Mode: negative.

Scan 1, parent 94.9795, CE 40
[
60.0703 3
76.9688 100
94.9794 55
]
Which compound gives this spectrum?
Likely inorganic or metal-containing ion. RT 317 s.

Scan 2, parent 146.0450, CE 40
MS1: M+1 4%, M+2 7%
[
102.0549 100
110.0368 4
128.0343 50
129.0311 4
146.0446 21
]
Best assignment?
The ion is C5H8NO4-. A better scan would help confirm this. RT 681 s.

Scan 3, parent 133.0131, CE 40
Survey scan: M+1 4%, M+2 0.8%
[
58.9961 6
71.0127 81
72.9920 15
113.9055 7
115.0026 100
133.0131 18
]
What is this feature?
Losses from the precursor: H2O to 115.0026, C2H4O2 to 72.9920. RT 763 s.

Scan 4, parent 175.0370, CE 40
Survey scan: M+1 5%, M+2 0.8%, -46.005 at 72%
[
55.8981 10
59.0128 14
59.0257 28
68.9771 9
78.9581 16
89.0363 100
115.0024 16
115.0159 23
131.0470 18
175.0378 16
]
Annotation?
Losses from the precursor: CO2 to 131.0470, C2H4O2 to 115.0159, C3H2O3 to 89.0363. RT 691 s.

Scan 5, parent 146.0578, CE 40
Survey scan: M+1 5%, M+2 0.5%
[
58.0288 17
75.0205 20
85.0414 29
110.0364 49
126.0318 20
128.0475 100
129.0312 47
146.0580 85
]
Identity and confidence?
Ion C4H8N3O3-, likely [M-H]- of C4H9N3O3; structure open. Class: Carboxylic acids and derivatives. RT 668 s.
Peak formulas, by exact mass: 85.0414: C3H5N2O-; 110.0364: C4H4N3O-; 128.0475: C4H6N3O2-; 129.0312: C4H5N2O3-; 146.0580: precursor

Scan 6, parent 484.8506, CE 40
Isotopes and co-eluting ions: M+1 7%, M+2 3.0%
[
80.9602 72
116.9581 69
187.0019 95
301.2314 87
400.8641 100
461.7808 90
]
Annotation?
Likely inorganic or metal-containing ion. RT 1468 s.

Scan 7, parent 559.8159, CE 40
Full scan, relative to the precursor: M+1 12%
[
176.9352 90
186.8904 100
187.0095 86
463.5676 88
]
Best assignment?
Likely inorganic or metal-containing ion. RT 1496 s.

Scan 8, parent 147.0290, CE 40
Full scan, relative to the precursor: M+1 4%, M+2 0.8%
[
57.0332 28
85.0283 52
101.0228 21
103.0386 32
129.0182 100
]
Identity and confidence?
Ion formula probably C5H7O5-. A better scan would help confirm this. RT 718 s.

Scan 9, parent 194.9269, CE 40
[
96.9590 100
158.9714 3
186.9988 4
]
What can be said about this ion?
Likely inorganic or metal-containing ion. RT 866 s.

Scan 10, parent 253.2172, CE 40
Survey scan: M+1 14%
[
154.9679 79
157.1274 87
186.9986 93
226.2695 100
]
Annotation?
Ion formula probably C16H29O2-. Much of the strong signal is not assigned to this ion. RT 162 s.

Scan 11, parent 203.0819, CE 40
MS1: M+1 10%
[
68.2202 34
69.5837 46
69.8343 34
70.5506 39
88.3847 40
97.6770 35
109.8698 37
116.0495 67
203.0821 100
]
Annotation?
The ion is C11H11N2O2-. A better scan would help confirm this. Much of the strong signal is not assigned to this ion. RT 479 s.

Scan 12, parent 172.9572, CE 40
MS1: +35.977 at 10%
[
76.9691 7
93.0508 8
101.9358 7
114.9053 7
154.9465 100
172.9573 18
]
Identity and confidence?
Likely inorganic or metal-containing ion. RT 906 s.

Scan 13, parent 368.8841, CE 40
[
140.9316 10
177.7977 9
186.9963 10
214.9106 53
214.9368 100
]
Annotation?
Likely inorganic or metal-containing ion. The spectrum may be mixed. RT 1486 s.

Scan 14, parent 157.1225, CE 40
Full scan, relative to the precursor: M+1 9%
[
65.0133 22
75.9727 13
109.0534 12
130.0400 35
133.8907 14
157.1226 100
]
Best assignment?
The ion is C9H17O2-. A better scan would help confirm this. RT 178 s.

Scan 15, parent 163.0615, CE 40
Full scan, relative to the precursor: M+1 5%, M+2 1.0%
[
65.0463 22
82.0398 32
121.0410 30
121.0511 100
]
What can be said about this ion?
The ion is C7H7N4O-. A better scan would help confirm this. RT 256 s.

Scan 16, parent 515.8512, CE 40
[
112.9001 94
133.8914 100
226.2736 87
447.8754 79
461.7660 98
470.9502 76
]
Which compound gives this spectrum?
Likely inorganic or metal-containing ion. RT 1486 s.

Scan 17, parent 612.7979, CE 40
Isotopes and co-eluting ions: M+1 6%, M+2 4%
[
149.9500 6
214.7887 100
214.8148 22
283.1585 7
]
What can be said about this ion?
Likely inorganic or metal-containing ion. RT 1500 s.

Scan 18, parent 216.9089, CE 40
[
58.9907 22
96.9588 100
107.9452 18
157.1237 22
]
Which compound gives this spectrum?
Likely inorganic or metal-containing ion. RT 871 s.

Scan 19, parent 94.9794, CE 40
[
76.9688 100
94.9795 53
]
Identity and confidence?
Likely inorganic or metal-containing ion. RT 545 s.

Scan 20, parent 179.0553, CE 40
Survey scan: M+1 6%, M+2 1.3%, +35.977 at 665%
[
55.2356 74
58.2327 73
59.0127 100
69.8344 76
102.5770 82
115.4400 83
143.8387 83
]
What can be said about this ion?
Ion formula probably C6H11O6-. This ion alone may not settle the call. Much of the strong signal is not assigned to this ion. RT 660 s.

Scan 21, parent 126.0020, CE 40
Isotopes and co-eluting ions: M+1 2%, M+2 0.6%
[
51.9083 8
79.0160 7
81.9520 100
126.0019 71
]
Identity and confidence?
Likely inorganic or metal-containing ion. A better scan would help confirm this. RT 676 s.

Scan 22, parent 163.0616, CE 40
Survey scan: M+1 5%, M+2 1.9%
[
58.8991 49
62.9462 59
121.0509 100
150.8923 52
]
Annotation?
The ion is C7H7N4O-. A better scan would help confirm this. Much of the strong signal is not assigned to this ion. RT 338 s.

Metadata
Acquired on: Thermo Q Exactive Orbitrap
Material: DMEM with 10% fetal bovine serum
Treatment: untreated
Run type: medium control
Run details: group: NT; chromatography: HILIC; SeQuant ZIC-pHILIC 5um polymer, 150x2.1mm
Dataset: Identifying a tryptophan derivative in hydrogen peroxide-treated cell culture medium
